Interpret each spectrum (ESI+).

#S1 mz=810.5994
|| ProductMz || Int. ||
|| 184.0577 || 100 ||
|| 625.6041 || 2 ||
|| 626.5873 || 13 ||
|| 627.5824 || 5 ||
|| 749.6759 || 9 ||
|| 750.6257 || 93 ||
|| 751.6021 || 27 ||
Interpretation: Tentative composition C46H85NO8P+. A better scan would help confirm this. RT 20.7 min.

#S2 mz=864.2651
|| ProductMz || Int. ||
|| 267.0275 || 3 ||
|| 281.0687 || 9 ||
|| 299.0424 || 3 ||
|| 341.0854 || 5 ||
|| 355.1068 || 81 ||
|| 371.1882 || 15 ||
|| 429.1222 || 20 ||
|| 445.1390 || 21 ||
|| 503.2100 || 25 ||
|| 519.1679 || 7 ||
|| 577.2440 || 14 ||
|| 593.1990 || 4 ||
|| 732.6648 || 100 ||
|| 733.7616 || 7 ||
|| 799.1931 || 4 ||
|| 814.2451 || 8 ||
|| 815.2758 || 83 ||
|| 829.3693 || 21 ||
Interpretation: Reads as siloxane background ion. A better scan would help confirm this. Confidence 0.93. RT 19.1 min.

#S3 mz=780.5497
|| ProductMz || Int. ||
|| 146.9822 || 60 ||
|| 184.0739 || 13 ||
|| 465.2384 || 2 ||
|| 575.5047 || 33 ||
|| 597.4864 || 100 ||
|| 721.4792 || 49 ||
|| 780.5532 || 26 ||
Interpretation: C42H80NNaO8P+; most likely C42H80NO8P as [M+Na]+. No structure assigned. Class: Glycerophospholipids. Confidence 0.83. RT 19.4 min.
Annotated peaks: 146.9822 = C2H5NaO4P+ | 575.5047 = C37H67O4+ | 721.4792 = C39H71NaO8P+ (C3H9N lost) | 780.5532 = precursor

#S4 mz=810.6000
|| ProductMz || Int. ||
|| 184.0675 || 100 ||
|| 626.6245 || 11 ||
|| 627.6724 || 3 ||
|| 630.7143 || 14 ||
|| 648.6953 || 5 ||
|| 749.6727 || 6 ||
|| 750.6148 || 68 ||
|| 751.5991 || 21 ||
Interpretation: Tentative composition C46H85NO8P+. Some main peaks are unassigned, so the spectrum may be mixed. RT 21.2 min.

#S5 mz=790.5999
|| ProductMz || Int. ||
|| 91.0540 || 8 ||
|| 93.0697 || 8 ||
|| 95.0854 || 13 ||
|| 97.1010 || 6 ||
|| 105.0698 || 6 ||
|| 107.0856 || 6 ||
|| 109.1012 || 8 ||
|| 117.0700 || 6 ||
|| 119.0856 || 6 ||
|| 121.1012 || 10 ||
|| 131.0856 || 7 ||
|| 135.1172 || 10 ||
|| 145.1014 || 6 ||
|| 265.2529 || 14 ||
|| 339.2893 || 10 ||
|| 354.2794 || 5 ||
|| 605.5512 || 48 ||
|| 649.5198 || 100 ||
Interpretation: Small ions: 145.1014 C11H13+, 135.1172 C10H15+, 131.0856 C10H11+, 121.1012 C9H13+, 119.0856 C9H11+, 117.0700 C9H9+, 109.1012 C8H13+, 107.0856 C8H11+, 105.0698 C8H9+, 97.1010 C7H13+, 95.0854 C7H11+, 93.0697 C7H9+, 91.0540 C7H7+. No formula scored well. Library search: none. RT 19.2 min.

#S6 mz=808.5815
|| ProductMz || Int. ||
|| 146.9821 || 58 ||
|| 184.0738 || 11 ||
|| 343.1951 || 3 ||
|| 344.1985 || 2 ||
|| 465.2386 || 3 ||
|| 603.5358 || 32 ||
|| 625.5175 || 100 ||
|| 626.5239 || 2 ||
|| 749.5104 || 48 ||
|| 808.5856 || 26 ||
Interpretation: Composition C44H84NNaO8P+; not identified further. Class: Glycerophospholipids. Confidence 0.95. RT 21.2 min.
Annotated peaks: 146.9821 = C2H5NaO4P+ | 603.5358 = C39H71O4+ | 749.5104 = C41H75NaO8P+ (C3H9N lost) | 808.5856 = precursor

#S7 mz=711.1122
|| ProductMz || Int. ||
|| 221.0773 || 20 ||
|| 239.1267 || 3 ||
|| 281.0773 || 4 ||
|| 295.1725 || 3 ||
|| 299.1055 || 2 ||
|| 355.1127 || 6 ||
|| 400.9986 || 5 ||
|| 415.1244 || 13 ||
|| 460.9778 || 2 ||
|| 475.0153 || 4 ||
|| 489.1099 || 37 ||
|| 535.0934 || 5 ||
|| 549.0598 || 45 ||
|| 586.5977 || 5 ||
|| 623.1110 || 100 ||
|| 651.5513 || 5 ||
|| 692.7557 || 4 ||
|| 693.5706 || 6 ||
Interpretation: Reads as siloxane background ion. A better scan would help confirm this. Confidence 0.93. RT 20.3 min.

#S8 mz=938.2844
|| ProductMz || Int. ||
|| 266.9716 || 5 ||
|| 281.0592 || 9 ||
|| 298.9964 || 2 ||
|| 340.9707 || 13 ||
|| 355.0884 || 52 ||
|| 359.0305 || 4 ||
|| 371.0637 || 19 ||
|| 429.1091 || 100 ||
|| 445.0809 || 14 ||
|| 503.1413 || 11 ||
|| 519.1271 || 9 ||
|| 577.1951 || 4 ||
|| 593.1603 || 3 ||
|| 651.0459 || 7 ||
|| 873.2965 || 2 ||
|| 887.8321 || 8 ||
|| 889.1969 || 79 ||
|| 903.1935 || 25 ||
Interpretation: Reads as siloxane background ion. A better scan would help confirm this. Confidence 0.93. RT 20.6 min.

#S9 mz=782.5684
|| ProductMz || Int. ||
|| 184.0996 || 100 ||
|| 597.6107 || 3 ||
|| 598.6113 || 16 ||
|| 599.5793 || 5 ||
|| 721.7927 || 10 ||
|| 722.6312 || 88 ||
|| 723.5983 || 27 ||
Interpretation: Tentative composition C44H81NO8P+. A better scan would help confirm this. RT 19.4 min.

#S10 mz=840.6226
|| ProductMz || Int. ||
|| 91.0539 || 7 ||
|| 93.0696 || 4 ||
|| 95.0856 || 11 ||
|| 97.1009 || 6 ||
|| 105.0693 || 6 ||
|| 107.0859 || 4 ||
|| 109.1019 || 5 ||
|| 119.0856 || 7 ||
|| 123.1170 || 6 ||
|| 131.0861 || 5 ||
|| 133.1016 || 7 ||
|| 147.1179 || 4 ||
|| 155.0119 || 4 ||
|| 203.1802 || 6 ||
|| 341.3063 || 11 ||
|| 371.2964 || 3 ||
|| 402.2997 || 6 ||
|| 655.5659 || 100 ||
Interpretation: Small ions: 133.1016 C10H13+, 123.1170 C9H15+, 119.0856 C9H11+, 97.1009 C7H13+, 95.0856 C7H11+, 91.0539 C7H7+. No formula scored well. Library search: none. RT 18.9 min.

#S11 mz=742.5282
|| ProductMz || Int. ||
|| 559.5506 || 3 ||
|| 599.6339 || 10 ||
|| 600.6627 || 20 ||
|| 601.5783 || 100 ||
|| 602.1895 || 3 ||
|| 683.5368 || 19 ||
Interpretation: Likely the lipid PE 36:4 (C41H74NO8P, [M+H]+). The selected precursor is its M+2 isotope peak. Confidence 0.87. RT 19.5 min.

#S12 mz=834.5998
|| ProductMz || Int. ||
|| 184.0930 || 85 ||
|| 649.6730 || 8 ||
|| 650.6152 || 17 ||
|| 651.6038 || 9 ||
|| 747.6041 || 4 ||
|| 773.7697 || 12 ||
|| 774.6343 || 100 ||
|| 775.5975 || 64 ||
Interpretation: Tentative composition C48H85NO8P+. A better scan would help confirm this. RT 20.2 min.

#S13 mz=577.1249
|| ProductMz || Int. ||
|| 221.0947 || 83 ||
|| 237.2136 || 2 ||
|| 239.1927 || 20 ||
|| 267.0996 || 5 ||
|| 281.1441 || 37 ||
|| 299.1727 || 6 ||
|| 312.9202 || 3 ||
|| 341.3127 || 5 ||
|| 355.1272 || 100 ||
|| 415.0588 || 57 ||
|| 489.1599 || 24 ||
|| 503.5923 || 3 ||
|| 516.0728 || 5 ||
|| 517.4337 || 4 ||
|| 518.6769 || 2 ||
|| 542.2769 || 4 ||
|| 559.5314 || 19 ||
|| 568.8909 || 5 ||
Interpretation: Reads as siloxane background ion. A better scan would help confirm this. Confidence 0.93. RT 20.7 min.

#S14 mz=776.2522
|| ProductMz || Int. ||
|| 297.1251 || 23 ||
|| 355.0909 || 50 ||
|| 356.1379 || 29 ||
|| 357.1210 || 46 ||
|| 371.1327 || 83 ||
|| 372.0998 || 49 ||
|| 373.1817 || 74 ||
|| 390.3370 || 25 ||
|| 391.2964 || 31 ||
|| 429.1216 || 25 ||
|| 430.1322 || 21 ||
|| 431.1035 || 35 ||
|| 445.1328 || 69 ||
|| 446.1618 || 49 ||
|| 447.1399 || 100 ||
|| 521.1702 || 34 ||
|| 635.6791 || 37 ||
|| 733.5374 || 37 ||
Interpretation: Reads as siloxane background ion. A better scan would help confirm this. Confidence 0.93. RT 20.1 min.

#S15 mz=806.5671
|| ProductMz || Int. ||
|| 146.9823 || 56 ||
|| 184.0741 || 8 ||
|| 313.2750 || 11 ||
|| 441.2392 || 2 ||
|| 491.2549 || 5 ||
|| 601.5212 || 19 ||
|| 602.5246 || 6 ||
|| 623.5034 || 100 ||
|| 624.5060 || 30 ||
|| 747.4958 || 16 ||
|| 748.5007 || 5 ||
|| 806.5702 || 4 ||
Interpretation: Tentative composition C44H82NNaO8P+. Class: Glycerophospholipids. Confidence 0.74. RT 20.4 min.
Annotated peaks: 146.9823 = C2H5NaO4P+ | 313.2750 = C19H37O3+ | 491.2549 = C25H41NaO6P+ | 601.5212 = C39H69O4+ | 747.4958 = C41H73NaO8P+ (C3H9N lost) | 806.5702 = precursor

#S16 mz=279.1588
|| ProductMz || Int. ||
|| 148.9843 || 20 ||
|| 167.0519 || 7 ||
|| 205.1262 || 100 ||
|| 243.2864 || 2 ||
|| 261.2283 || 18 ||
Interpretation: Composition C16H23O4+; not identified further. A better scan would help confirm this. Some main peaks are unassigned, so the spectrum may be mixed. RT 19.6 min.

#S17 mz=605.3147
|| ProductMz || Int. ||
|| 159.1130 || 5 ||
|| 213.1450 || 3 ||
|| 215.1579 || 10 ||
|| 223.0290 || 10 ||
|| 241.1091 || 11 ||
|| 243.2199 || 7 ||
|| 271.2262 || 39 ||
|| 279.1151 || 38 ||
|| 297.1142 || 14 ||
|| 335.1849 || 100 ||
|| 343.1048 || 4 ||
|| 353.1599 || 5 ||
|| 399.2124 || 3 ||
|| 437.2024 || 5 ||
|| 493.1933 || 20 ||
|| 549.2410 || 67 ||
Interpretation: Composition C33H51O6P2+; not identified further. A better scan would help confirm this. RT 20.7 min.

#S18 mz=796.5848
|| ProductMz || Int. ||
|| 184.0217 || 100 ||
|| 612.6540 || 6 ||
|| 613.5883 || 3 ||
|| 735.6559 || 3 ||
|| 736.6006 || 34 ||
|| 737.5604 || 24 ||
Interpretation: Tentative composition C45H83NO8P+. RT 19.9 min.

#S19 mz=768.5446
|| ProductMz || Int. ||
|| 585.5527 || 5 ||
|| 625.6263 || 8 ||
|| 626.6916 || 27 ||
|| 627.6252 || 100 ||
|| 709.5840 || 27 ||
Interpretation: Composition C43H77NO8P+; not identified further. The selected precursor is its M+2 isotope peak. RT 19.6 min.

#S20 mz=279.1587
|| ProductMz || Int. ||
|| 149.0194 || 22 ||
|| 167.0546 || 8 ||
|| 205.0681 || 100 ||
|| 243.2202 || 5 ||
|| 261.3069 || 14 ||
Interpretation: Tentative composition C16H23O4+. Some main peaks are unassigned, so the spectrum may be mixed. RT 21.1 min.

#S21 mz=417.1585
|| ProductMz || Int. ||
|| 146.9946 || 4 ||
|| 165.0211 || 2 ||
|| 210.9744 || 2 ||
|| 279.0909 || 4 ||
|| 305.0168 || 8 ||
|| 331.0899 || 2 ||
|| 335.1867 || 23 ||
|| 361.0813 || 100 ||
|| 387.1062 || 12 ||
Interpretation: Composition C19H31O6P2+; not identified further. A better scan would help confirm this. Some main peaks are unassigned, so the spectrum may be mixed. RT 20.5 min.

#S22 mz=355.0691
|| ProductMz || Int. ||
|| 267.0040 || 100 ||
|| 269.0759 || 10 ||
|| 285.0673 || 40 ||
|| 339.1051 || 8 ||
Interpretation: Reads as siloxane background ion. A better scan would help confirm this. Confidence 0.93. RT 20.7 min.

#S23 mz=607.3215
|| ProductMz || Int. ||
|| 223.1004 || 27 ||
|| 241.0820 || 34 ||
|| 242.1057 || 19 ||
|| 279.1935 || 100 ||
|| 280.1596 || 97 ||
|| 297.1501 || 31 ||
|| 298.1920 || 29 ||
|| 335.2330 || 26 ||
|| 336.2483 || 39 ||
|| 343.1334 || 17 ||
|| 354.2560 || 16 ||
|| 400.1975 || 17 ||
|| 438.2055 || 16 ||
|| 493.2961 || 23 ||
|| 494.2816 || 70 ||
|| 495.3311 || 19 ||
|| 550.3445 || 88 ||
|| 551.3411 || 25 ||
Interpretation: Tentative composition C33H51O6P2+. The selected precursor is its M+2 isotope peak. RT 20.5 min.

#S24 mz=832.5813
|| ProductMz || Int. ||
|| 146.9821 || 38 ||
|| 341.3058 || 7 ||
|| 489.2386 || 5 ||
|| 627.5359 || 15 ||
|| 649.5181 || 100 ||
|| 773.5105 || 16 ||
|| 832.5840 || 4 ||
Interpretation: Tentatively the lipid PC 38:4 (C46H84NO8P, [M+Na]+). Confidence 0.50. RT 20.9 min.
Annotated peaks: 146.9821 = C2H5NaO4P+ | 341.3058 = C21H41O3+ | 489.2386 = C25H39NaO6P+ | 627.5359 = C41H71O4+ | 773.5105 = C43H75NaO8P+ (C3H9N lost) | 832.5840 = precursor

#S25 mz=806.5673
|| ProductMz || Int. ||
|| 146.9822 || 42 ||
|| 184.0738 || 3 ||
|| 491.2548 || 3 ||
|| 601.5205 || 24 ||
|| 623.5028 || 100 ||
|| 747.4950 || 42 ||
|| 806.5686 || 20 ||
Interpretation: Tentative composition C44H82NNaO8P+. Class: Glycerophospholipids. A better scan would help confirm this. Confidence 0.73. RT 20.0 min.
Annotated peaks: 146.9822 = C2H5NaO4P+ | 601.5205 = C39H69O4+ | 747.4950 = C41H73NaO8P+ (C3H9N lost) | 806.5686 = precursor

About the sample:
Species: Homo sapiens
Mass spectrometer: LTQ Orbitrap Velos
Study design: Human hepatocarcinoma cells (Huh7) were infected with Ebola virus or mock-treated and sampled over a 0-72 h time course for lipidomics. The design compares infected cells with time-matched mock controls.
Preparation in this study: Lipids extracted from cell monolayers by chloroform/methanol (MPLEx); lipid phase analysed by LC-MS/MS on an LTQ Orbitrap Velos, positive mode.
Run details: material: hepatocarcinoma cell line cells; extract: chloroform/methanol lipid phase (MPLEx); method: lipidomics LC-MS/MS positive mode, LTQ Orbitrap Velos; treatment: mock infection (no virus); time: 24 h
Study: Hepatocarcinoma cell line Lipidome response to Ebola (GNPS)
Tags: omics, lipidomics, Ebola
